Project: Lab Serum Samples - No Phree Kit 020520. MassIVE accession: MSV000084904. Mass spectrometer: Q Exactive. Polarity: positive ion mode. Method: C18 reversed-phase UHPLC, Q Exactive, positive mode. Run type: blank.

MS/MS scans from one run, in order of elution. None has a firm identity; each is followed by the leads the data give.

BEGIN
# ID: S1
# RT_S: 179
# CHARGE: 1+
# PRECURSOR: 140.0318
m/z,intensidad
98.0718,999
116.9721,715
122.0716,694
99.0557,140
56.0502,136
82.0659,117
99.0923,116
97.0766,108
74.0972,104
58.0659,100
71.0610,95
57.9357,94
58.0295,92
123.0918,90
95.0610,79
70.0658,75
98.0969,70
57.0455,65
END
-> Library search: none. No confident formula. Low-mass fragments fit 58.0295 C2H4NO+, 56.0502 C3H6N+.

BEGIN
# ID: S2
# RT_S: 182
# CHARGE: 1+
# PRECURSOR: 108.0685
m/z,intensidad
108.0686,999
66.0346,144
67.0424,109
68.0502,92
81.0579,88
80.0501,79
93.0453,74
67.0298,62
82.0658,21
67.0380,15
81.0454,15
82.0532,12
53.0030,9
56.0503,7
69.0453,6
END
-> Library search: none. No confident formula. Losses from the precursor: HCN to 81.0579. Low-mass fragments fit 93.0453 C5H5N2+, 81.0454 C4H5N2+, 80.0501 C5H6N+, 68.0502 C4H6N+, 67.0298 C3H3N2+, 66.0346 C4H4N+.

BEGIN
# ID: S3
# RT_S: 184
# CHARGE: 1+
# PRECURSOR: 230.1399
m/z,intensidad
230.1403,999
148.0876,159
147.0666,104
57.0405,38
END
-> Ion formula probably C12H16N5+. (p = 0.61)
